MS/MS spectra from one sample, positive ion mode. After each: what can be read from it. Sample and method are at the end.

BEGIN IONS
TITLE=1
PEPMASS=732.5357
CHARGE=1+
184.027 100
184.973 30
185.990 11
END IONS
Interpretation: Best ion formula, uncertain: C40H77NO8P+. What was isolated is the M+2 isotope of that ion. RT 2979 s.

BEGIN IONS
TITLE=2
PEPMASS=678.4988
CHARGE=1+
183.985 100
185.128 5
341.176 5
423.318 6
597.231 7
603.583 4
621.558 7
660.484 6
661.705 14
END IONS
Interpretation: Ranked ion formulas (unconfirmed): C36H72NO8S+ (45% of fragment height). RT 2928 s.

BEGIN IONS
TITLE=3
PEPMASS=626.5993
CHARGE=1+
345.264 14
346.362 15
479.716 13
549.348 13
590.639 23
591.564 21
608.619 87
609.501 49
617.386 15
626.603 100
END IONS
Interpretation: Neutral losses: H2O + NH3 to 591.564. RT 3922 s.

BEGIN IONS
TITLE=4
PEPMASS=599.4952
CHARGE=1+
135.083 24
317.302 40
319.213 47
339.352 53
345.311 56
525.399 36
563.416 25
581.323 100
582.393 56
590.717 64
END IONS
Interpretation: Unknown. RT 2486 s.

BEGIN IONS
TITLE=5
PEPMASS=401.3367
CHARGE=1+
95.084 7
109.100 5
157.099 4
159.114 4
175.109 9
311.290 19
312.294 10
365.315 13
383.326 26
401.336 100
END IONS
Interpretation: Neutral losses: H2O to 383.326, 2 H2O to 365.315. RT 1947 s.

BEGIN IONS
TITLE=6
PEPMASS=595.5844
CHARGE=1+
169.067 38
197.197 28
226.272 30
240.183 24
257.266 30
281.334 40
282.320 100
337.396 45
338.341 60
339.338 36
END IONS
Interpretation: Unassigned. RT 4013 s.

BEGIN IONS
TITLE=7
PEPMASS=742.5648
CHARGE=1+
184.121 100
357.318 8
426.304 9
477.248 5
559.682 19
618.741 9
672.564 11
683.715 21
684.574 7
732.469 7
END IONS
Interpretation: A weak lead: PC O-32:1, C40H80NO7P, [M+Na]+. What was isolated is the M+2 isotope of that ion. RT 3200 s.

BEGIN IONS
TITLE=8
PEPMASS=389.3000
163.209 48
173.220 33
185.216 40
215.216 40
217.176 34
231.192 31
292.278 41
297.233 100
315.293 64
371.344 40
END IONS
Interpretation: No annotation. RT 3790 s.

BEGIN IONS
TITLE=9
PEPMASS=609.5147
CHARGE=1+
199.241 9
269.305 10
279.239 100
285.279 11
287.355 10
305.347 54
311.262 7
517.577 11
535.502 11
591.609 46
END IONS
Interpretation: Not annotated. RT 3361 s.

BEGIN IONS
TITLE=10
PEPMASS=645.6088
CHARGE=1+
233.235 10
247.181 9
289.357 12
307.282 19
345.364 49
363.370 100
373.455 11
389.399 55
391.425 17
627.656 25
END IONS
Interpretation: No confident match or formula. RT 4016 s.

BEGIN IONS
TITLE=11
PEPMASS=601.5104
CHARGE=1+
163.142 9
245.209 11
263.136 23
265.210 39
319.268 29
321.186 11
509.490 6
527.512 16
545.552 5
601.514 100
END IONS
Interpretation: Neutral losses: C2H2O3 to 527.512. RT 3275 s.

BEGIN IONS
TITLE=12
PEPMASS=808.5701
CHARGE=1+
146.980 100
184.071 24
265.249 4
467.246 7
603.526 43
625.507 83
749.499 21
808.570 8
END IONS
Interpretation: Best ion formula, uncertain: C42H83NO11P+. The call may need more than this one scan. RT 3370 s.
Fragment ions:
  146.980 C3HNO6+•
  749.499 C39H74O11P+ loss of C3H9N
  808.570 C42H83NO11P+ (precursor)
Candidates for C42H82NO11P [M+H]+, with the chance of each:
  CCCCCCCCCCCCCCCC(=O)OCC(COP(=O)([O-])OCC[N+](C)(C)C)OC(=O)CCCCCCCC1OOC(CCCCCCCC)O1: 0.18
  something else: 0.82

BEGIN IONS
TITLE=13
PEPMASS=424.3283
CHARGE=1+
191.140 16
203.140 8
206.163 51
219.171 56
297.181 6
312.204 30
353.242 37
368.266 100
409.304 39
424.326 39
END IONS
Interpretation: Neutral losses: C4H8 to 368.266. RT 2109 s.

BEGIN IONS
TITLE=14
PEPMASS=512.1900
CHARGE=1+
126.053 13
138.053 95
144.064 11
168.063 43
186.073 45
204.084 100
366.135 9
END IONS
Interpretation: Ranked ion formulas (unconfirmed): C25H31NNaO9+ (95% of fragment height). RT 2857 s.

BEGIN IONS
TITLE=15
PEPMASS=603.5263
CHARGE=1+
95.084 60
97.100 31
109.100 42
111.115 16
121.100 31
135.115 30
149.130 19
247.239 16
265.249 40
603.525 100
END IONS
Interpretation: Best ion formula, uncertain: C39H69O4+. What was isolated is the M+2 isotope of that ion. RT 2951 s.

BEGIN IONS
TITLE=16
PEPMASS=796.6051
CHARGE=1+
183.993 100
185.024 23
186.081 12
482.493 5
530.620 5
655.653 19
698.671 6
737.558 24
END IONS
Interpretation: Best ion formula, uncertain: C42H87NO10P+. RT 3402 s.

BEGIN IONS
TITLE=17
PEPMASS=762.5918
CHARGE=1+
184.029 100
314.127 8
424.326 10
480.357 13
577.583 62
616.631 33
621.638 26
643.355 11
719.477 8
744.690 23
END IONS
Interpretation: Best ion formula, uncertain: C42H83NO8P+. What was isolated is the M+2 isotope of that ion. RT 2405 s.

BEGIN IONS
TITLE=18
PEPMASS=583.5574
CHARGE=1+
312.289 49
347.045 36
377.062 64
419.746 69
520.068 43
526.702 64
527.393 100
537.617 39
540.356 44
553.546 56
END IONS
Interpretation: Neutral losses: CH2O to 553.546. RT 3904 s.

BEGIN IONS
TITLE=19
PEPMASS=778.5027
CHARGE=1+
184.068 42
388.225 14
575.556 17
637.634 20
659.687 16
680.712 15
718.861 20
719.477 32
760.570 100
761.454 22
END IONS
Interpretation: Best ion formula, uncertain: C43H73NO9P+. Much of the strong signal is not assigned to this ion. RT 2171 s.

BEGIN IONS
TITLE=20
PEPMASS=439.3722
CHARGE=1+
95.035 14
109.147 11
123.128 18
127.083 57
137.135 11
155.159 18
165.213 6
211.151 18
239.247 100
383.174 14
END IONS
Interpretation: By mass alone: 95.035 C3H3N4+. RT 4052 s.

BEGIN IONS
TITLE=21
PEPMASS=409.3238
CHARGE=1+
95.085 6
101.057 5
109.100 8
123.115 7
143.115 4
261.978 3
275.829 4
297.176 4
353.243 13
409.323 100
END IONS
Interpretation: No annotation. RT 2095 s.

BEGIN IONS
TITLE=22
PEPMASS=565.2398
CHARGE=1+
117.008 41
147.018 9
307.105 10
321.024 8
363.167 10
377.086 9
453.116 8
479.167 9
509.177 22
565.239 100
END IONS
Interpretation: Neutral losses: C4H8 to 509.177. Ranked ion formulas (unconfirmed): C27H37N2O11+ (90% of fragment height). RT 2422 s.

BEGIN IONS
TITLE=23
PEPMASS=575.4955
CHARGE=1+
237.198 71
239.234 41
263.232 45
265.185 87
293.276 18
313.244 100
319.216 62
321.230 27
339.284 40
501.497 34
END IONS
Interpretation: Neutral losses: C2H2O3 to 501.497. RT 2824 s.

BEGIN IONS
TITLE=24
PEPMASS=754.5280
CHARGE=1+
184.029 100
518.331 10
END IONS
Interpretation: Ranked ion formulas (unconfirmed): C42H78NO6P2+ (67% of fragment height). RT 2790 s.

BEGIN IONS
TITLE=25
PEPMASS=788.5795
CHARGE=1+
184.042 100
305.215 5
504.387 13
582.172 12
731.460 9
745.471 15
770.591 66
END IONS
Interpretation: Best ion formula, uncertain: C43H83NO9P+. RT 2987 s.

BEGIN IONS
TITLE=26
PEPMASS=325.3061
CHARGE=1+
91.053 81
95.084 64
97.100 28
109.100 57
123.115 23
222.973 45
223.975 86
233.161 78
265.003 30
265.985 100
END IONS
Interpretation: Unknown. RT 2103 s.

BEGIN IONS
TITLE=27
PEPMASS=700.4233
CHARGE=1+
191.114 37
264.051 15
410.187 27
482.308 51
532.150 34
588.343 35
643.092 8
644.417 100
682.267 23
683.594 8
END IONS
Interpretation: Unassigned. RT 1859 s.

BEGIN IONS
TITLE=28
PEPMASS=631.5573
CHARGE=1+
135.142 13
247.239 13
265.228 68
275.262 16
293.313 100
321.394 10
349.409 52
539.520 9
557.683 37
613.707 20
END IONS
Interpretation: No confident match or formula. RT 3565 s.

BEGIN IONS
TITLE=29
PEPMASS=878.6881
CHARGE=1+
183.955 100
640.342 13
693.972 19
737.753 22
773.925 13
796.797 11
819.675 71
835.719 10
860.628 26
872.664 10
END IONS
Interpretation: Best ion formula, uncertain: C52H95NO7P+. What was isolated is the M+2 isotope of that ion. RT 3840 s.

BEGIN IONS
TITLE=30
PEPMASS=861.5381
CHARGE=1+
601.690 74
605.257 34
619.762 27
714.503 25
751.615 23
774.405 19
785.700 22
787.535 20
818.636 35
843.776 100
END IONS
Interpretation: Best ion formula, uncertain: C43H81NaO13P+. What was isolated is the M+2 isotope of that ion. RT 2758 s.

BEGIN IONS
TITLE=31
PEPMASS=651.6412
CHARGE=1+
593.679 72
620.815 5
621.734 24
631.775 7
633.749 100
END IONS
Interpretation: Likely inorganic or metal-containing ion. RT 3776 s.

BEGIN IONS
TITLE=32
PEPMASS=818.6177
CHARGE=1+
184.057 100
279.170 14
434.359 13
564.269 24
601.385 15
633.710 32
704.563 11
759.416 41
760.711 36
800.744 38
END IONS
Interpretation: Best ion formula, uncertain: C45H87NO9P+. What was isolated is the M+2 isotope of that ion. RT 3185 s.

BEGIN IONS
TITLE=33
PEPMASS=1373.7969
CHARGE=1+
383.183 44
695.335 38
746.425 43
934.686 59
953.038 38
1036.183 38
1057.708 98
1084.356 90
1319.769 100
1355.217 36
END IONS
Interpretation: Neutral losses: 3 H2O to 1319.769. RT 2841 s.

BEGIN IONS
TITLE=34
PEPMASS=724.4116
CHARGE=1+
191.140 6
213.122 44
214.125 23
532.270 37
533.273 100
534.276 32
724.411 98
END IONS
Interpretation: Best ion formula, uncertain: C42H57N3NaO6+. What was isolated is the M+2 isotope of that ion. RT 1864 s.

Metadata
Source: Homo sapiens
Instrument: LTQ Orbitrap Velos
Study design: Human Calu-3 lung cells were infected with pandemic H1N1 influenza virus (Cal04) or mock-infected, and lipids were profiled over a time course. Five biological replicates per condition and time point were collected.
Material: cultured lung cells, lipid extract
Time: 24 h
Strain: Calu-3
Extract: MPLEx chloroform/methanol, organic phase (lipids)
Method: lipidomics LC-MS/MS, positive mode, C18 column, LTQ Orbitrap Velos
Treatment: mock infection
Project: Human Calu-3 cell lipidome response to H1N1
